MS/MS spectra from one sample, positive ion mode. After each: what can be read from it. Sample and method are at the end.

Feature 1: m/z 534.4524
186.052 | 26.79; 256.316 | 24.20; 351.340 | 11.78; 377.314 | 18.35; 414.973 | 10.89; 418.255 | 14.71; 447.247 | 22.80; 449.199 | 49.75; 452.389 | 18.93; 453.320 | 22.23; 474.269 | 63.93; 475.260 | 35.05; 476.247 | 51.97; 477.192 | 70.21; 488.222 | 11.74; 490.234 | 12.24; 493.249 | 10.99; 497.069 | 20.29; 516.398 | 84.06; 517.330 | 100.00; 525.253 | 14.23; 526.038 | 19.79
Tentative composition C33H60NO4+. A better scan would help confirm this. Retention time: 30.8 min.

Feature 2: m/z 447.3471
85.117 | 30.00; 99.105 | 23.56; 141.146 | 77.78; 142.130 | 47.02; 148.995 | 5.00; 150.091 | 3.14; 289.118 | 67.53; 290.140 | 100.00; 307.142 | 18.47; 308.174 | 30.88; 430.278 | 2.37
Tentative composition C28H47O4+. A better scan would help confirm this. Much of the strong signal is not assigned to this ion. Retention time: 30.9 min.

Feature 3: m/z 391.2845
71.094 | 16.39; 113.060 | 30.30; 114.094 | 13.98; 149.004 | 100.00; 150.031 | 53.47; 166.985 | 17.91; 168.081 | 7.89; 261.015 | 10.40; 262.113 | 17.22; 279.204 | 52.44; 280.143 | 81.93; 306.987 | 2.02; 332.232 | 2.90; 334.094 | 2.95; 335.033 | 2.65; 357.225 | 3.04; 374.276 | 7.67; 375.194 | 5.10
Tentative composition C24H39O4+. A better scan would help confirm this. Much of the strong signal is not assigned to this ion. Retention time: 30.9 min.

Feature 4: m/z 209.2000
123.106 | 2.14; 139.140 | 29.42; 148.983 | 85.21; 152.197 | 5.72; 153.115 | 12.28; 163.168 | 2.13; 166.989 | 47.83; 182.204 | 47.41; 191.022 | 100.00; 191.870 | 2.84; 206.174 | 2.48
Reads as siloxane background ion. A better scan would help confirm this. Retention time: 30.9 min.

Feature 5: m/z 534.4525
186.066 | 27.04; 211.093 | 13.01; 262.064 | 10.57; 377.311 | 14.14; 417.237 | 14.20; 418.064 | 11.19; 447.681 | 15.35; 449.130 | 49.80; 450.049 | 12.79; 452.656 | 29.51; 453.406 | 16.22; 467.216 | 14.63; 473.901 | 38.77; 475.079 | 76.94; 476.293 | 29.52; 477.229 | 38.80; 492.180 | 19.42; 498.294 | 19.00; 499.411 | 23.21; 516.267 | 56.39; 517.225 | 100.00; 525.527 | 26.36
Tentative composition C33H60NO4+. A better scan would help confirm this. Much of the strong signal is not assigned to this ion. Retention time: 31.0 min.

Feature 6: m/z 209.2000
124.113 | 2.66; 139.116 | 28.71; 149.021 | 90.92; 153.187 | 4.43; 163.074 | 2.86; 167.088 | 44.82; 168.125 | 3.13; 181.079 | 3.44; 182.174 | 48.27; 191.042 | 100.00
Reads as siloxane background ion. A better scan would help confirm this. Retention time: 31.1 min.

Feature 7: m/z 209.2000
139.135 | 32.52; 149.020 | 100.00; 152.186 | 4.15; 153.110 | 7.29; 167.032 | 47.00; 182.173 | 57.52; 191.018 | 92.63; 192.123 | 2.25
Reads as siloxane background ion. A better scan would help confirm this. Retention time: 31.3 min.

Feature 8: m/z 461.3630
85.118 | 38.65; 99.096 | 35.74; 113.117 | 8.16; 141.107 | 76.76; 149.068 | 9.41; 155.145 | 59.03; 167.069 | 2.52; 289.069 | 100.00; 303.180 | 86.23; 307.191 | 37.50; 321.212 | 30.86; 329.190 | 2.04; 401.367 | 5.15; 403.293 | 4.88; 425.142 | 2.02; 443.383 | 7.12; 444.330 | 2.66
Tentative composition C29H49O4+. Another ion of the same compound would help confirm this. Much of the strong signal is not assigned to this ion. Retention time: 31.3 min.

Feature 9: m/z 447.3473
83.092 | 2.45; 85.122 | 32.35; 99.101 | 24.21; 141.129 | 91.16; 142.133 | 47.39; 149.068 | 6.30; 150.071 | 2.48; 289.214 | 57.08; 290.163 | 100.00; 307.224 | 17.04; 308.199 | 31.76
Tentative composition C28H47O4+. Retention time: 31.6 min.

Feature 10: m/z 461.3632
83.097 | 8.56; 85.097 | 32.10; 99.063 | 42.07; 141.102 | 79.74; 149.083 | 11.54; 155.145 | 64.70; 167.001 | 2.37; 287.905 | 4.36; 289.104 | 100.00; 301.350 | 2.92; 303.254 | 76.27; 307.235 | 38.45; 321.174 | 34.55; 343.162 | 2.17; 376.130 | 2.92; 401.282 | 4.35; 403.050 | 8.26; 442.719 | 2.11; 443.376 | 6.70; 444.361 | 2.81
Tentative composition C29H49O4+. Another ion of the same compound would help confirm this. Much of the strong signal is not assigned to this ion. Retention time: 31.6 min.

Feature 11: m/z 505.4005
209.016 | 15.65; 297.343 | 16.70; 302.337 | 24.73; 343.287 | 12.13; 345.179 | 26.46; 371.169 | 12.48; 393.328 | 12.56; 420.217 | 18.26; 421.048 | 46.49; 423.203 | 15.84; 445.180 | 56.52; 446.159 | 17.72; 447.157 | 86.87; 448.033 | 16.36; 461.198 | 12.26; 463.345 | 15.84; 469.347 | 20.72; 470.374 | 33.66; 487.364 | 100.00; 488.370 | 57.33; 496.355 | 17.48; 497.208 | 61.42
Tentative composition C30H53N2O4+. A better scan would help confirm this. Retention time: 31.7 min.

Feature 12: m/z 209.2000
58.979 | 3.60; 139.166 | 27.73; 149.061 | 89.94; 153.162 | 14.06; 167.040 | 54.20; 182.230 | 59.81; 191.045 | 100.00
Tentative composition C13H25N2+. A better scan would help confirm this. Much of the strong signal is not assigned to this ion. Retention time: 31.8 min.

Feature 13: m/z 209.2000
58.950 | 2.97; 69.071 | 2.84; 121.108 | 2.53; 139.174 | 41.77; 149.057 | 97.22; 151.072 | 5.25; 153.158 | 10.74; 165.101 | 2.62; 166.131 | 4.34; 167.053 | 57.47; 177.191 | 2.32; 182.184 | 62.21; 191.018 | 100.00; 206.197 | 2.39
Tentative composition C13H25N2+. A better scan would help confirm this. Much of the strong signal is not assigned to this ion. Retention time: 32.0 min.

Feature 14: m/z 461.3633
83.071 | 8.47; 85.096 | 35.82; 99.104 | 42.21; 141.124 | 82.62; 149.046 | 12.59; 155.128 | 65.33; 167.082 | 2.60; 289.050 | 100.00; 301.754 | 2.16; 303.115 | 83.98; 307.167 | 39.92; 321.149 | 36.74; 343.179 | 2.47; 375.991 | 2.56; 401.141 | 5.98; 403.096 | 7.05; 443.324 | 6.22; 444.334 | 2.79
Tentative composition C29H49O4+. Another ion of the same compound would help confirm this. Much of the strong signal is not assigned to this ion. Retention time: 32.2 min.

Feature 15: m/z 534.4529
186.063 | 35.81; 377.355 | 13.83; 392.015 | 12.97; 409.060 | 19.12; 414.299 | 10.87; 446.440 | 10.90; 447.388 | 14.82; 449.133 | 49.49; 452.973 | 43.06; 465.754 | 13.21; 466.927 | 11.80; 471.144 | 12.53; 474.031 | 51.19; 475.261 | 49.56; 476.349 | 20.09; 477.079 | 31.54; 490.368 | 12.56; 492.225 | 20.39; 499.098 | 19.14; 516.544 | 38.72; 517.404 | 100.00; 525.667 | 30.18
Tentative composition C33H60NO4+. A better scan would help confirm this. Much of the strong signal is not assigned to this ion. Retention time: 32.2 min.

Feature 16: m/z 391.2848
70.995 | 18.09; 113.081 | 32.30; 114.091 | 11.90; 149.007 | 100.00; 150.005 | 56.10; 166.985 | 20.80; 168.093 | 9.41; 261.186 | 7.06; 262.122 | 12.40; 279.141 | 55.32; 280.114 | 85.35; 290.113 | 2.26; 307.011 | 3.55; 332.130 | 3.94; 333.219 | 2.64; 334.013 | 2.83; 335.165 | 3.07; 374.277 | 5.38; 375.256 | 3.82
Tentative composition C24H39O4+. A better scan would help confirm this. Much of the strong signal is not assigned to this ion. Retention time: 32.3 min.

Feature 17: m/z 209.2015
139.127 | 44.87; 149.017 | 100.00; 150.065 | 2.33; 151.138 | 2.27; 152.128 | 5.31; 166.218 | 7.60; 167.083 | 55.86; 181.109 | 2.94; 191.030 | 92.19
Tentative composition C13H25N2+. A better scan would help confirm this. Much of the strong signal is not assigned to this ion. Retention time: 32.3 min.

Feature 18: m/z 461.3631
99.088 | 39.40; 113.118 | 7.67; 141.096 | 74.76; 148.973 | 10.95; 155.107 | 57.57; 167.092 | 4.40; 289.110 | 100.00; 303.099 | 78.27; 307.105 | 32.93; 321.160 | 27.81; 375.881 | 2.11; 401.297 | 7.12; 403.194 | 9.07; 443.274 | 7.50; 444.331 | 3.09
Tentative composition C29H49O4+. A better scan would help confirm this. Much of the strong signal is not assigned to this ion. Retention time: 32.4 min.

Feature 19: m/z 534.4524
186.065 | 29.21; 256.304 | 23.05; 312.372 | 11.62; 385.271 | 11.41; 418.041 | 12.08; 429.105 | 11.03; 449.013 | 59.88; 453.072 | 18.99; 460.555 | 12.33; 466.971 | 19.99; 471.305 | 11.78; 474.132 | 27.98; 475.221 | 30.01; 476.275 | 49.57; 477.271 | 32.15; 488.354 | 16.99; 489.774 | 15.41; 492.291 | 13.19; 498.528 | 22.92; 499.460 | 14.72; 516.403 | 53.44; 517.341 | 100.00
Tentative composition C33H60NO4+. A better scan would help confirm this. Retention time: 32.4 min.

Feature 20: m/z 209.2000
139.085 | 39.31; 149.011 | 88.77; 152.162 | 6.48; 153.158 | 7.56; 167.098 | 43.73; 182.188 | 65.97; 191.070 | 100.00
Reads as siloxane background ion. A better scan would help confirm this. Retention time: 32.7 min.

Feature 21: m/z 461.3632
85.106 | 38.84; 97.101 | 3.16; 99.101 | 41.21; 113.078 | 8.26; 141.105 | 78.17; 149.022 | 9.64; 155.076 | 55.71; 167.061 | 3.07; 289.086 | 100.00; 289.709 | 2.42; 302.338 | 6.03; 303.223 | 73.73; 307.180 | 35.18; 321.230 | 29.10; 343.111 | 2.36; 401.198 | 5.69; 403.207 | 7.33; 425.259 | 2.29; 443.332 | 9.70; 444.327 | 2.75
Tentative composition C29H49O4+. A better scan would help confirm this. Much of the strong signal is not assigned to this ion. Retention time: 32.7 min.

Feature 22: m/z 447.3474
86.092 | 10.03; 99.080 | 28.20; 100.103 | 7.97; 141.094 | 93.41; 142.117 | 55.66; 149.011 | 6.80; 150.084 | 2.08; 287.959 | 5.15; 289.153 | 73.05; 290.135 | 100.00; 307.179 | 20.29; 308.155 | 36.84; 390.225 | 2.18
Tentative composition C28H47O4+. Much of the strong signal is not assigned to this ion. Retention time: 32.8 min.

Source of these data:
Organism: Homo sapiens
Instrument: LTQ Velos ETD
Run details: clinical group: reference population, no known metabolic disease; material: cerebrospinal fluid; method: LC-MS/MS lipidomics, positive mode
Title: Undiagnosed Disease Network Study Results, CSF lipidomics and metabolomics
